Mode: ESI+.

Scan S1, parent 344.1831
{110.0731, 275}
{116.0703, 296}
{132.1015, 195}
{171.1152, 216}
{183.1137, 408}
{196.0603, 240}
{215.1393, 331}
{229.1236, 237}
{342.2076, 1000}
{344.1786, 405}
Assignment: Best ion formula, uncertain: C18H27NNaO4+. This scan alone may not settle the call. Retention 1.9 min.

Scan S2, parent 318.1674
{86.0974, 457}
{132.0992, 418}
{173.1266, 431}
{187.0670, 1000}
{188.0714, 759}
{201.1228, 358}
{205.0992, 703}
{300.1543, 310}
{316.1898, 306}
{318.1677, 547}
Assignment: No formula scored well. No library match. Retention 1.9 min.

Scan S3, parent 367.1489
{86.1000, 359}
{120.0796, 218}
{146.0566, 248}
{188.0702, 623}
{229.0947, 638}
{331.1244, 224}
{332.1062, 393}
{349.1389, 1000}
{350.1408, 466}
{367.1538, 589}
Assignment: Losses from the precursor: H2O to 349.1389. No formula scored well. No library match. Retention 1.9 min.

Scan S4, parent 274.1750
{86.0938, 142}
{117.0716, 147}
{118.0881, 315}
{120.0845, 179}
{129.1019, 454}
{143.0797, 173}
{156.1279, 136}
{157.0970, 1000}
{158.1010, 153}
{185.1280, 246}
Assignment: Best ion formula, uncertain: C12H24N3O4+. This scan alone may not settle the call. Retention 1.9 min.

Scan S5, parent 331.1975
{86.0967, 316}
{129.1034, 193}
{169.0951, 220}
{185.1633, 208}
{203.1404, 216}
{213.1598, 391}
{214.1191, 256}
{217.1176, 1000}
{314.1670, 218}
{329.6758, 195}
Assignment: Likely formula C14H26N4O5 ([M+H]+, ion C14H27N4O5+). This scan alone may not settle the call. Retention 1.9 min.
Peak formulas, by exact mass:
  m/z 217.1176 C9H17N2O4+ (C5H10N2O lost)
  m/z 214.1191 C9H16N3O3+ (C5H11NO2 lost)
  m/z 213.1598 C11H21N2O2+ (C3H6N2O3 lost)
  m/z 86.0967 C5H12N+

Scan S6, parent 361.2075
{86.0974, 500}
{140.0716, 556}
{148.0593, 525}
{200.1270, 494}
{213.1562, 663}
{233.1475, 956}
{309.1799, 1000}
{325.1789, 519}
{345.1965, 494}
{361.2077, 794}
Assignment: Best ion formula, uncertain: C15H29N4O6+. This scan alone may not settle the call. Retention 1.9 min.

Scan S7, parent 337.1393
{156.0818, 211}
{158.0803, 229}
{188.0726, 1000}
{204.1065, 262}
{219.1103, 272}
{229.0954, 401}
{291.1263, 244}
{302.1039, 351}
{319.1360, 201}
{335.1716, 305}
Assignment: Best ion formula, uncertain: C16H21N2O6+. This scan alone may not settle the call. Retention 2.0 min.

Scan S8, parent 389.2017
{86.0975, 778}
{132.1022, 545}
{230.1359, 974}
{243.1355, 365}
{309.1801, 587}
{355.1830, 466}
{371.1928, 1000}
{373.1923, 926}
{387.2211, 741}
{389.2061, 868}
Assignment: Losses from the precursor: H2O to 371.1928. By mass alone: 132.1022 C6H14NO2+. No formula scored well. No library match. Retention 2.0 min.

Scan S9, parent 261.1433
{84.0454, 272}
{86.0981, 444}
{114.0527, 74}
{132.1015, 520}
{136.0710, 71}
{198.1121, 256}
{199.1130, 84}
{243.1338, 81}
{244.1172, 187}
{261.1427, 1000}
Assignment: Losses from the precursor: NH3 to 244.1172, H2O to 243.1338, C5H7NO3 to 132.1015. No formula scored well. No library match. Retention 2.0 min.

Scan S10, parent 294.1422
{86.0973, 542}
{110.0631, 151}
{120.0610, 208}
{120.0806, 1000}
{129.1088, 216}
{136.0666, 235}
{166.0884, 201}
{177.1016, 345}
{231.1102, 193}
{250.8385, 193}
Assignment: Likely formula C12H21N3O4 ([M+Na]+, ion C12H21N3NaO4+). Another ion of the same compound would help confirm this. Retention 2.0 min.
Peak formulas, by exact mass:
  m/z 231.1102 C11H16N2NaO2+ (CH5NO2 lost)
  m/z 177.1016 C10H13N2O+ (C2H8NNaO3 lost)
  m/z 120.0806 C8H10N+ (C4H11N2NaO4 lost)
  m/z 86.0973 C5H12N+

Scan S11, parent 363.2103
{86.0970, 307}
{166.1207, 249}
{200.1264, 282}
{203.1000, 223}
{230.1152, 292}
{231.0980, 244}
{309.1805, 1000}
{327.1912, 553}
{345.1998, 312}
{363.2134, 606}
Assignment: Losses from the precursor: H2O to 345.1998. By mass alone: 86.0970 C5H12N+. Often a marker: 86.0970 (leucine or isoleucine immonium); isomers are possible. No formula scored well. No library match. Retention 2.0 min.

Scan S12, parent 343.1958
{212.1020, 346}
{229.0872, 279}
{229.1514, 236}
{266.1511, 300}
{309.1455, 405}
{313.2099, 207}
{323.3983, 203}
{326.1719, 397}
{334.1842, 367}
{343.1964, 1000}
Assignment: Best ion formula, uncertain: C15H27N4O5+. This scan alone may not settle the call. Retention 2.0 min.

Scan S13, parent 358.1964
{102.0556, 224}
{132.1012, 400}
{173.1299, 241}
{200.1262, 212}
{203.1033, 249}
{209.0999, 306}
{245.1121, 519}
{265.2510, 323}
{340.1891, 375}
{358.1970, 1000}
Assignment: Best ion formula, uncertain: C16H28N3O6+. Retention 2.0 min.

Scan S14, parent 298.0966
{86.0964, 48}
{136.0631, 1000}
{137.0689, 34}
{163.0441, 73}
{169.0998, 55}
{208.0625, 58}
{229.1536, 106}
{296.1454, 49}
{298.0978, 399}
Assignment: Likely formula C11H15N5O3S ([M+H]+, ion C11H16N5O3S+). Retention 2.0 min.
Structure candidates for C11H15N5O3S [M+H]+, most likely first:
  5'-methylthioadenosine, CSCC1OC(n2cnc3c(N)ncnc32)C(O)C1O: 0.26
  CC1(n2cnc3c(N)ncnc32)OC(CO)C(O)C1S: 0.06
  CSC1C(O)C(CO)OC1n1cnc2c(N)ncnc21: 0.06
  CC(O)C1OC(n2cnc3c(N)ncnc32)C(S)C1O: 0.04
  something else: 0.58
Peak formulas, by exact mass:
  m/z 298.0978 precursor
  m/z 136.0631 C7H8N2O+•
  m/z 86.0964 C5H12N+

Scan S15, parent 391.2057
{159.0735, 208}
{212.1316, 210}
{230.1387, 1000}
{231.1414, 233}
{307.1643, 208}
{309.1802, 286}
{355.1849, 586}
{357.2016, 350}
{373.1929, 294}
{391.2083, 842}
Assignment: Best ion formula, uncertain: C17H31N2O8+. This scan alone may not settle the call. Retention 2.1 min.

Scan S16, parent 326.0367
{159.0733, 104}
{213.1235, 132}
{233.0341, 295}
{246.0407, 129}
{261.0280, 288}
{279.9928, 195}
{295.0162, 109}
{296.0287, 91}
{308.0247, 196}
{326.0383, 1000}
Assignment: Best ion formula, uncertain: C11H12N5O3S2+. This scan alone may not settle the call. Retention 2.1 min.

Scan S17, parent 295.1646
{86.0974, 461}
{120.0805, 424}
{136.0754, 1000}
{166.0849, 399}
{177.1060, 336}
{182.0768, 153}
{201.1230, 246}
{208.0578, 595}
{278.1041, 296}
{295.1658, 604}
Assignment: Likely formula C15H22N2O4 ([M+H]+, ion C15H23N2O4+). Retention 2.1 min.

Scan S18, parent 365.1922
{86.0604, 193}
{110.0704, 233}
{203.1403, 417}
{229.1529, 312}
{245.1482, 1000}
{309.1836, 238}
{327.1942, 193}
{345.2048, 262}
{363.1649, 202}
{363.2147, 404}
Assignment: Losses from the precursor: C6H10O5 to 203.1403. By mass alone: 86.0604 C4H8NO+. No formula scored well. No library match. Retention 2.1 min.

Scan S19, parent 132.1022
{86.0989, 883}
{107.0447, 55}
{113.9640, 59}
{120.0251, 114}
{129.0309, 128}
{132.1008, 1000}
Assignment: Best ion formula, uncertain: C6H14NO2+. This scan alone may not settle the call. Retention 2.1 min.

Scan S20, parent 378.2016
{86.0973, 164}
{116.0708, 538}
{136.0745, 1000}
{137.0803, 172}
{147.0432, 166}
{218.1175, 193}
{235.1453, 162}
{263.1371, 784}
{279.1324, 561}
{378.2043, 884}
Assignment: Best ion formula, uncertain: C19H28N3O5+. This scan alone may not settle the call. Retention 2.2 min.

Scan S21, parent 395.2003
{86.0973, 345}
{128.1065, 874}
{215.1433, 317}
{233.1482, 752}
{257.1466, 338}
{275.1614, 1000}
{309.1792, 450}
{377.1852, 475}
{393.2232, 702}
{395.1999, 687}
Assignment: Losses from the precursor: C6H10O5 to 233.1482. No formula scored well. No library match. Retention 2.2 min.

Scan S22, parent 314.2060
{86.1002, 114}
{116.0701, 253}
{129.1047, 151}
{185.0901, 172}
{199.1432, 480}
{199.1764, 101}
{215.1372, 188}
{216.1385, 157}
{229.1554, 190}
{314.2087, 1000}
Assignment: Best ion formula, uncertain: C15H28N3O4+. This scan alone may not settle the call. Retention 2.2 min.

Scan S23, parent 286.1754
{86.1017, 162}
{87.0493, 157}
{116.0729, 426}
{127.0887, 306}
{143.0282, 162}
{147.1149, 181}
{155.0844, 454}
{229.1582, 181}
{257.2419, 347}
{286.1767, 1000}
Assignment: Composition C13H24N3O4+; not identified further. This scan alone may not settle the call. Some main peaks are unassigned, so the spectrum may be mixed. Retention 2.2 min.

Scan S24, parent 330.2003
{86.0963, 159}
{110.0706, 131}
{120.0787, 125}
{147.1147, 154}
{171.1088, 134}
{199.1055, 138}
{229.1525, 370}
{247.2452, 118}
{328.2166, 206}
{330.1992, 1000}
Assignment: By mass alone: 110.0706 C5H8N3+, 86.0963 C5H12N+. Often a marker: 110.0706 (histidine immonium), 86.0963 (leucine or isoleucine immonium); isomers are possible. No formula scored well. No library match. Retention 2.2 min.

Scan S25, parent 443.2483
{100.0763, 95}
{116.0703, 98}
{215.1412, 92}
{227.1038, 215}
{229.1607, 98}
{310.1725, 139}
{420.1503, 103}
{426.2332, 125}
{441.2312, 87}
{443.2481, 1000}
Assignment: Best ion formula, uncertain: C20H35N4O7+. This scan alone may not settle the call. Retention 2.2 min.

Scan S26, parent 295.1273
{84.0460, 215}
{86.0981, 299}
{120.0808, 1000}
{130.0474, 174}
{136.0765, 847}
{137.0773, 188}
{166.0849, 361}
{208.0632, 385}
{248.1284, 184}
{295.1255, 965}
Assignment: Losses from the precursor: C5H7NO3 to 166.0849. By mass alone: 120.0808 C8H10N+. Often a marker: 120.0808 (phenylalanine immonium); isomers are possible. No formula scored well. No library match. Retention 2.2 min.

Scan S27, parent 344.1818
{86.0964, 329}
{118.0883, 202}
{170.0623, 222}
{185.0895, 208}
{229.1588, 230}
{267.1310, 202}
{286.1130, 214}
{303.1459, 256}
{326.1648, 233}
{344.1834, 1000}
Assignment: Best ion formula, uncertain: C15H26N3O6+. This scan alone may not settle the call. Retention 2.2 min.

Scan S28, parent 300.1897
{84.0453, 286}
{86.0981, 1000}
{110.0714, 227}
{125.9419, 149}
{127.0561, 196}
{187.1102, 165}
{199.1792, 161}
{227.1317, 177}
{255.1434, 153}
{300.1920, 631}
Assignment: Best ion formula, uncertain: C14H26N3O4+. This scan alone may not settle the call. Some main peaks are unassigned, so the spectrum may be mixed. Retention 2.3 min.

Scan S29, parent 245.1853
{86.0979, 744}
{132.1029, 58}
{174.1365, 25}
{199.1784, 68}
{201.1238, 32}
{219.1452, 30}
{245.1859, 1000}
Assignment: Composition C12H25N2O3+; not identified further. This scan alone may not settle the call. Retention 2.3 min.

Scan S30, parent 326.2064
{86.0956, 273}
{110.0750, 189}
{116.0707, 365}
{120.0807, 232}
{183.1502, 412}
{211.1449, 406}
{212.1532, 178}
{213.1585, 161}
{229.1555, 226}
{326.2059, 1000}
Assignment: Composition C16H28N3O4+; not identified further. This scan alone may not settle the call. Retention 2.3 min.

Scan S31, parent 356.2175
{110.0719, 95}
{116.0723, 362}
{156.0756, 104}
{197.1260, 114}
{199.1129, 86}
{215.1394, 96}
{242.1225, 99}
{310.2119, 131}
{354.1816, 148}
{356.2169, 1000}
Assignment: Best ion formula, uncertain: C17H30N3O5+. This scan alone may not settle the call. Retention 2.3 min.

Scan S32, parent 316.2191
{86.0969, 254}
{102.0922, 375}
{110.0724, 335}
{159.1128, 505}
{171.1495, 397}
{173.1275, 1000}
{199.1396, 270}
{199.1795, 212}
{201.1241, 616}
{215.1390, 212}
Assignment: By mass alone: 86.0969 C5H12N+. Often a marker: 86.0969 (leucine or isoleucine immonium); isomers are possible. No formula scored well. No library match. Retention 2.3 min.

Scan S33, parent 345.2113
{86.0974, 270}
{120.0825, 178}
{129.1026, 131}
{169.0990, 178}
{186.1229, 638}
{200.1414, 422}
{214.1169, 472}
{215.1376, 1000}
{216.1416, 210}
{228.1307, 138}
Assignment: Best ion formula, uncertain: C15H29N4O5+. This scan alone may not settle the call. Retention 2.3 min.

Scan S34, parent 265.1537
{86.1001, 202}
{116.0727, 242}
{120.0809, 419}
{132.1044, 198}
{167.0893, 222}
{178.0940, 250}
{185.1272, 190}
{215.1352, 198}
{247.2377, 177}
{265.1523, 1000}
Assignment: By mass alone: 120.0809 C8H10N+. Often a marker: 120.0809 (phenylalanine immonium); isomers are possible. No formula scored well. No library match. Retention 2.3 min.

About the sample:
Sample origin: Mus musculus
Acquired on: maXis
Antibiotics: none
Method: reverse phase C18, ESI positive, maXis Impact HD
Strain: C57Bl/6
Genotype: Iga knockout
Time: 11 months
Treatment: high-fat diet
Material: feces
Extract: ethanol-water (9:1)
Health: Colon, NASH, obese, no IgA
Data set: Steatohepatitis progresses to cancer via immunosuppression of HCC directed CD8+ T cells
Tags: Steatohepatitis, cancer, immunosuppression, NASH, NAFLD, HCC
